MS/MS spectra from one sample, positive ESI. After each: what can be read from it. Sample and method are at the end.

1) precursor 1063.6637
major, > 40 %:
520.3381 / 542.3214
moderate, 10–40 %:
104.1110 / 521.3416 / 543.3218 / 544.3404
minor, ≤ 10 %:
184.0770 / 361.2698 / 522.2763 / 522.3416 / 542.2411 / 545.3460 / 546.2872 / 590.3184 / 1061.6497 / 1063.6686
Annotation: Ion formula probably C52H100N2NaO14P2+. What was isolated is the M+2 isotope of that ion. tR 6.4 min.

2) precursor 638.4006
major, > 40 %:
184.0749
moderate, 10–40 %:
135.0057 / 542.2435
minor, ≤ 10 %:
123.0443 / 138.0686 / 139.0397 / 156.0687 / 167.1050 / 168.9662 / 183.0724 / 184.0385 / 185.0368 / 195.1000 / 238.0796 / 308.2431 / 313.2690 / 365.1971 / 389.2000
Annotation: Tentatively the lipid PS 25:0 (C31H60NO10P, [M+H]+). tR 7.0 min.
Peak formulas, by exact mass: 123.0443 = C7H7O2+; 139.0397 = C7H7O3+; 185.0368 = C8H10O3P+; 308.2431 = C15H34NO5+

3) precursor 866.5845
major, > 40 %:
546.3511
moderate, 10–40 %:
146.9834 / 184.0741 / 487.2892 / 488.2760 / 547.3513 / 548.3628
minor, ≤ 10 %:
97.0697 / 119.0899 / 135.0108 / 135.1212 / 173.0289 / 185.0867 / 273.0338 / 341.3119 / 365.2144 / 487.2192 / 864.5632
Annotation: Tentatively the lipid PC 40:6;O2 (C48H84NO10P, [M+H]+). tR 7.1 min.
Peak formulas, by exact mass: 146.9834 = C4H4O4P+; 488.2760 = C24H43NO7P+

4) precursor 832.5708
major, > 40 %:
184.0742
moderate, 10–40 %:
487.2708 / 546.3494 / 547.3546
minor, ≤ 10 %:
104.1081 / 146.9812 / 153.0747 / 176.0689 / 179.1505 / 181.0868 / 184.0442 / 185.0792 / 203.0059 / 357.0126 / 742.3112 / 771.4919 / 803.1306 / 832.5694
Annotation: Ion formula probably C46H84NNaO8P+. Likely class: Glycerophospholipids. This ion alone may not settle the call. tR 7.3 min.
Peak formulas, by exact mass: 104.1081 = C5H14NO+; 146.9812 = C2H5NaO4P+; 176.0689 = C8H11NNaO2+; 181.0868 = C10H13O3+

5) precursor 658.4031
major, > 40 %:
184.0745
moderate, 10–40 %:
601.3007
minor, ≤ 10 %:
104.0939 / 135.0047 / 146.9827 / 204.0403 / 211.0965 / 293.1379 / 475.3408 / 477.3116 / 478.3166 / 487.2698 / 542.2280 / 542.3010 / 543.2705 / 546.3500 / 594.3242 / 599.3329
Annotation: Tentatively the lipid PS 28:2 (C34H62NO10P, [M+H-H2O]+). tR 7.4 min.
Peak formulas, by exact mass: 475.3408 = C29H47O5+ (C5H14NO4P lost); 477.3116 = C28H46O4P+ (C6H15NO5 lost)

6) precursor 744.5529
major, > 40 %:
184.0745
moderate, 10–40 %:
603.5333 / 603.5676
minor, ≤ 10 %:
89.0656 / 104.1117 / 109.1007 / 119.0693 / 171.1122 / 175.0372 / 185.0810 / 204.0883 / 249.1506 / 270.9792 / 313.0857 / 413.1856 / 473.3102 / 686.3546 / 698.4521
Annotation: Ion formula probably C41H79NO8P+. Likely class: Glycerophospholipids. tR 7.5 min.
Peak formulas, by exact mass: 109.1007 = C8H13+; 119.0693 = C5H11O3+; 175.0372 = C3H12O6P+; 185.0810 = C9H13O4+; 204.0883 = C8H14NO5+; 249.1506 = C15H21O3+; 603.5333 = C39H71O4+ (C2H8NO4P lost)

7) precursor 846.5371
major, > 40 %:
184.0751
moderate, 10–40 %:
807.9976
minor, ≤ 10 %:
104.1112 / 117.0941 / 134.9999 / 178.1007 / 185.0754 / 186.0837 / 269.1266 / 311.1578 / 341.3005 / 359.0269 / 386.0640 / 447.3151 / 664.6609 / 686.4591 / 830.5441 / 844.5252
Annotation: Ion formula probably C44H81NO12P+. A better scan would help confirm this. tR 7.7 min.
Peak formulas, by exact mass: 686.4591 = C33H69NO11P+ (C11H12O lost)

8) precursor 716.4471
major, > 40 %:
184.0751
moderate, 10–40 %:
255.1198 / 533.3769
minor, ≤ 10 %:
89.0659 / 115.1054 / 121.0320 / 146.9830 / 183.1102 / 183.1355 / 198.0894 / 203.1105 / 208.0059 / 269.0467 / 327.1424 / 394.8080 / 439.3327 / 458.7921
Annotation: Ion formula probably C37H67NO10P+. tR 7.9 min.
Peak formulas, by exact mass: 198.0894 = C6H17NO4P+; 269.0467 = C15H9O5+; 327.1424 = C16H23O7+; 439.3327 = C26H48O3P+; 533.3769 = C32H54O4P+ (C5H13NO6 lost)

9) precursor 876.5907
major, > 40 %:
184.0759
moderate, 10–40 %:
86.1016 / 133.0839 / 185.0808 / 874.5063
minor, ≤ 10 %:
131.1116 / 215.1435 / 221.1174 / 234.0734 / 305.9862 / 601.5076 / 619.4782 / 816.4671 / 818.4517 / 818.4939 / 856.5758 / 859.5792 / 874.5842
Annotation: Ion formula probably C46H87NO12P+. Likely class: Glycerophospholipids. tR 8.3 min.
Peak formulas, by exact mass: 215.1435 = C15H19O+; 221.1174 = C13H17O3+; 234.0734 = C5H17NO7P+; 619.4782 = C34H67O9+

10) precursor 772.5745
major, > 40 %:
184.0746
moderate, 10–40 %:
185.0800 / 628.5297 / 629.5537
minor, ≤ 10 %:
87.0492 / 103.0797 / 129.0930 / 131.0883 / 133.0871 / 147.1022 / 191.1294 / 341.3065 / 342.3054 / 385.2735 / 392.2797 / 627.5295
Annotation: Ion formula probably C43H83NO8P+. tR 8.8 min.
Peak formulas, by exact mass: 147.1022 = C7H15O3+; 341.3065 = C21H41O3+; 628.5297 = C40H70NO4+ (C3H13O4P lost); 629.5537 = C41H73O4+ (C2H10NO4P lost)

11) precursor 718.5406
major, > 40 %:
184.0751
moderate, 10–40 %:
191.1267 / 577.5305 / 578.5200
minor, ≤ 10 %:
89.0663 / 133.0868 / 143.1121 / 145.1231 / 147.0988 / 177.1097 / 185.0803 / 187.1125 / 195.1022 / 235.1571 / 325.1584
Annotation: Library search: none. No formula scored well. Mass differences fit C2H8NO4P to 577.5305. Small ions: 133.0868 C6H13O3+. tR 9.5 min.

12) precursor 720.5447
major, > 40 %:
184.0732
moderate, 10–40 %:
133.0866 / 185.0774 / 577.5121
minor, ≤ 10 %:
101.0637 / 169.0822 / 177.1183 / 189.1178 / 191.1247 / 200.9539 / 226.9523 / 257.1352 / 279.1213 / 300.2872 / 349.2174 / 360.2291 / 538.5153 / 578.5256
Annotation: Tentatively the lipid PC 31:0 (C39H78NO8P, [M+H]+). tR 10.0 min.
Peak formulas, by exact mass: 279.1213 = C15H19O5+; 349.2174 = C24H29O2+; 360.2291 = C18H35NO4P+; 578.5256 = C33H73NO4P+ (C6H6O4 lost)

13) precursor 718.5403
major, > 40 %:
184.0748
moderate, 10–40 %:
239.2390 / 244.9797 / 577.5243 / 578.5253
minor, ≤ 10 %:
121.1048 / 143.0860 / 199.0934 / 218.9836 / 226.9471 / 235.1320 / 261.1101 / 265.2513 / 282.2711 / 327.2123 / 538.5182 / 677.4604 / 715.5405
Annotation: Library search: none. No formula scored well. Mass differences fit C2H8NO4P to 577.5243. Small ions: 143.0860 C11H11+. tR 10.1 min.

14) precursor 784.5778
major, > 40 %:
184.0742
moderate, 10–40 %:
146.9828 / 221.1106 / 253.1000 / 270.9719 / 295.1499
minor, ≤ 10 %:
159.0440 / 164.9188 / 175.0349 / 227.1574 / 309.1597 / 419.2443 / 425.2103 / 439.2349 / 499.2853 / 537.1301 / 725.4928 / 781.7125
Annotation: C44H83NO8P+; most likely C44H82NO8P as [M+H]+. No structure assigned. Likely class: Glycerophospholipids. tR 12.6 min.
Peak formulas, by exact mass: 159.0440 = C10H7O2+; 295.1499 = C23H19+; 309.1597 = C17H26O3P+; 499.2853 = C26H44O7P+

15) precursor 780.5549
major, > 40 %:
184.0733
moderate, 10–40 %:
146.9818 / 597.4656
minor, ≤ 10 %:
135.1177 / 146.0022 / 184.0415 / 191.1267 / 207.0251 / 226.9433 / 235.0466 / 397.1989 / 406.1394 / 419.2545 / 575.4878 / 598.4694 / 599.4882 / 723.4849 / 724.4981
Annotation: C44H79NO8P+; most likely C44H79NO8P as [M]+. No structure assigned. A better scan would help confirm this. tR 13.1 min.
Peak formulas, by exact mass: 135.1177 = C10H15+; 191.1267 = C9H19O4+; 406.1394 = C20H25NO6P+; 419.2545 = C21H40O6P+

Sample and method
Organism or sample type: Mus musculus
MS platform: maXis 4G
Preparation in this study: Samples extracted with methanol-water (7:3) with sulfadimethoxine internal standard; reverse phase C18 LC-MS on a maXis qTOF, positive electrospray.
Sample: treatment: glycocholic acid gavage; extract: methanol-water (7:3); material: blood
Data set: Bile acids gavage experiment
